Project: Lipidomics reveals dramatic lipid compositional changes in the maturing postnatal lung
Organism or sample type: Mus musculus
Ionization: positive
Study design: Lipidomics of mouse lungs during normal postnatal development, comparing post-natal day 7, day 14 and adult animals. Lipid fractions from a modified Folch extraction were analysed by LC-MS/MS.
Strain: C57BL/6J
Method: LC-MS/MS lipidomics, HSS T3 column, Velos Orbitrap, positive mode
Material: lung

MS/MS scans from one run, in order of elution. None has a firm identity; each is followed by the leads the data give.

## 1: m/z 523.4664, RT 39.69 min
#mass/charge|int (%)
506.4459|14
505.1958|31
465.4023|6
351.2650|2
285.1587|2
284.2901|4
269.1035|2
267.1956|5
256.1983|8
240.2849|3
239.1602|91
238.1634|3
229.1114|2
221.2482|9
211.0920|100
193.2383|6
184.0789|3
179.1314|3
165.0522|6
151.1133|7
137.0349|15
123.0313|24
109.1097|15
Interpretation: Ion formula C33H63O4+; adduct and structure open. A better scan would help confirm this.

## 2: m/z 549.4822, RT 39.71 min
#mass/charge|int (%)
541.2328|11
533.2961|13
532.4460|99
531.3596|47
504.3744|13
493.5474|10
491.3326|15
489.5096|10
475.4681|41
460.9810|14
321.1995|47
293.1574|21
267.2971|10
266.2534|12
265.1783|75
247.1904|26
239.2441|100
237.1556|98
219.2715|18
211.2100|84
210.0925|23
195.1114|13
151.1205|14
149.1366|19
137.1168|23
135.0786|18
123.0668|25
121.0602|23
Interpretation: Ion formula C35H65O4+; adduct and structure open. A better scan would help confirm this.

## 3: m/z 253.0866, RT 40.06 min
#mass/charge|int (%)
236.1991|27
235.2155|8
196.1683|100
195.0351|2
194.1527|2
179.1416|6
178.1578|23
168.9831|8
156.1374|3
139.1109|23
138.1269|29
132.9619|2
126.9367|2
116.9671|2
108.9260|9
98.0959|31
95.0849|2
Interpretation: Small ions: 139.1109 C9H15O+, 98.0959 C6H12N+. No formula scored well. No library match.

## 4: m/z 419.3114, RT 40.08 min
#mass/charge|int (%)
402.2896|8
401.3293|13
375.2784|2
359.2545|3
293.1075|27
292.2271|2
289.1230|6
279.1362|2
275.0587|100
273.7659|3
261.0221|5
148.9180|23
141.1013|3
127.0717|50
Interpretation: Best ion formula, uncertain: C26H43O4+. A better scan would help confirm this. Some main peaks are unassigned, so the spectrum may be mixed.

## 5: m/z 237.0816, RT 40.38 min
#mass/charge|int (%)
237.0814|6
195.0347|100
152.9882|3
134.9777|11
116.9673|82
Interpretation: Likely calcium adduct ion: CaC8H21O3S+. (p = 0.93)

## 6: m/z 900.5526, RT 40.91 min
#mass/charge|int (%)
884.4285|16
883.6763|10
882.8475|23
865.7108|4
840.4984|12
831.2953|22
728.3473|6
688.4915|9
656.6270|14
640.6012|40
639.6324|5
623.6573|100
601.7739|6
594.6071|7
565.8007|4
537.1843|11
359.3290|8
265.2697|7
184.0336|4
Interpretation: Best ion formula, uncertain: C47H83NO13P+. This ion alone may not settle the call. Some main peaks are unassigned, so the spectrum may be mixed.

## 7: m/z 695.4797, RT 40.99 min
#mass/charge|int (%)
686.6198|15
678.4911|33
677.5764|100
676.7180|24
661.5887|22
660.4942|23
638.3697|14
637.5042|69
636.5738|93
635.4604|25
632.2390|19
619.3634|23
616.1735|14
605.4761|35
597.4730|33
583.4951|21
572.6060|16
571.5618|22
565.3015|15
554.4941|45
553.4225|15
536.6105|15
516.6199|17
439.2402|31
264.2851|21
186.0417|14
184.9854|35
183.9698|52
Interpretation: Precursor loses C2H4O2 to 635.4604. No formula scored well. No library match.

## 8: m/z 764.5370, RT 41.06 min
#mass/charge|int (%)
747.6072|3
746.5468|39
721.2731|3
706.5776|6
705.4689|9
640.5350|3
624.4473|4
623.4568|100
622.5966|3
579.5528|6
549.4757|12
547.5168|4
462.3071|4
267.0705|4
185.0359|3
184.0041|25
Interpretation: Best ion formula, uncertain: C40H79NO10P+. This ion alone may not settle the call.

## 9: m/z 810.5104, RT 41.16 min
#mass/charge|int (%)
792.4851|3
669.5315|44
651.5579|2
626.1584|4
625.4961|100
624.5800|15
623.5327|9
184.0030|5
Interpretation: A weak lead: PS 38:6, C44H74NO10P, [M+H]+. The selected precursor is its M+2 isotope peak. (p = 0.55)

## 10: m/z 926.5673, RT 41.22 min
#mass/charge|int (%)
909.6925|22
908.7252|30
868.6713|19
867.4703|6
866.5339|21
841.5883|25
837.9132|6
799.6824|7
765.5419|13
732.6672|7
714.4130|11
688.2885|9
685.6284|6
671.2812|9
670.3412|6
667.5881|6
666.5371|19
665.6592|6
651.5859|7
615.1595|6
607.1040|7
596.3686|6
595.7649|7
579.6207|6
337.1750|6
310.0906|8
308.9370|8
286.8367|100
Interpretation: Best ion formula, uncertain: C49H85NO13P+. Some main peaks are unassigned, so the spectrum may be mixed.

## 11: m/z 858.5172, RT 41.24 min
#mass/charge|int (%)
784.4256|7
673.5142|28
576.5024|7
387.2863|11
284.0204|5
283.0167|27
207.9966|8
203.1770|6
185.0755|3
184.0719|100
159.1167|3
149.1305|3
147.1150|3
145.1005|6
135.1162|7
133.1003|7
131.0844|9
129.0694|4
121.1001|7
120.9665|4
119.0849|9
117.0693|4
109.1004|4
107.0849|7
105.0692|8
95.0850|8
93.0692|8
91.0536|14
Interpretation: C48H77NO10P+; most likely C48H76NO10P as [M+H]+. No structure assigned. (p = 0.84).
Peaks:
387.2863 C25H39O3+
184.0719 C5H15NO4P+
145.1005 C11H13+
135.1162 C10H15+
133.1003 C10H13+
131.0844 C10H11+
121.1001 C9H13+
119.0849 C9H11+
117.0693 C9H9+
109.1004 C8H13+
107.0849 C8H11+
105.0692 C8H9+
95.0850 C7H11+
93.0692 C7H9+
91.0536 C7H7+

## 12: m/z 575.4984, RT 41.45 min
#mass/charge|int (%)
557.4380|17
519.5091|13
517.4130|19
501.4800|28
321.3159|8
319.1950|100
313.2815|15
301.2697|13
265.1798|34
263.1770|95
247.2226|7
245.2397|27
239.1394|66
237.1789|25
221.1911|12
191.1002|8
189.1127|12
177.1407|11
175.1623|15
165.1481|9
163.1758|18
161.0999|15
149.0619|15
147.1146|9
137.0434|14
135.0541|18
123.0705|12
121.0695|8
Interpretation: Ion formula C37H67O4+; adduct and structure open. A better scan would help confirm this.

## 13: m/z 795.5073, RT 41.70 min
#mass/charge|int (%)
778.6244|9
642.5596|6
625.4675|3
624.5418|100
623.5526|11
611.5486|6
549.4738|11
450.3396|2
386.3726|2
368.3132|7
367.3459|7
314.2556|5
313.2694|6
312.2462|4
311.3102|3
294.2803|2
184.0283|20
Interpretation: Best ion formula, uncertain: C44H76O10P+.
Peaks:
624.5418 C42H72O3+•
184.0283 C8H9O3P+•

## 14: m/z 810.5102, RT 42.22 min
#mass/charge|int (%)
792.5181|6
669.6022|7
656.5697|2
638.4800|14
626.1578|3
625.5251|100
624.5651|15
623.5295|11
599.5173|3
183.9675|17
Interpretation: A weak lead: PS 38:6, C44H74NO10P, [M+H]+. The selected precursor is its M+2 isotope peak. (p = 0.50)

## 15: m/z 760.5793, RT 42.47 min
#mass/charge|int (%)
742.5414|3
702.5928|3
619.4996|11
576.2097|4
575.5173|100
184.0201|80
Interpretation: Best ion formula, uncertain: C42H83NO8P+. (p = 0.87).
Peaks:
619.4996 C35H72O6P+
575.5173 C41H67O+

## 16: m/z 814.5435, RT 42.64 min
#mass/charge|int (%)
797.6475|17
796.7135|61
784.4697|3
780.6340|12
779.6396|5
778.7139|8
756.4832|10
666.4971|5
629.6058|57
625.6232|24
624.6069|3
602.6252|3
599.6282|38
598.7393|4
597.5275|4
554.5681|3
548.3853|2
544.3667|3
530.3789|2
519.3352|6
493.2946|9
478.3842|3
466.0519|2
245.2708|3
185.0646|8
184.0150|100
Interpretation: Best ion formula, uncertain: C44H79NO10P+. The selected precursor is its M+2 isotope peak.

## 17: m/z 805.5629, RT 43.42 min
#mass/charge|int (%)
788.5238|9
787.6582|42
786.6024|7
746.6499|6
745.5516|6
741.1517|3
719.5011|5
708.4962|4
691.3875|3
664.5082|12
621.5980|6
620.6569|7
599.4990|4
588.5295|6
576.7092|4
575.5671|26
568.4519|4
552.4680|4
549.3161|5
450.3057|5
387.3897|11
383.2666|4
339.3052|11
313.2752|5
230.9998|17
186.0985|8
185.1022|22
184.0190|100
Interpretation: Best ion formula, uncertain: C42H82N2O10P+.

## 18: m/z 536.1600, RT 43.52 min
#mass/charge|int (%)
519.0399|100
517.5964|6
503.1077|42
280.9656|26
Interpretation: Likely siloxane background ion. A better scan would help confirm this. (p = 0.93)

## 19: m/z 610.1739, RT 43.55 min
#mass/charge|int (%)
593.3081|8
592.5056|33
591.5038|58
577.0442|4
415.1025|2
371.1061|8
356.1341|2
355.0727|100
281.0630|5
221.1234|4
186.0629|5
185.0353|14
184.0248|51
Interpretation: Likely siloxane background ion. A better scan would help confirm this. (p = 0.93)
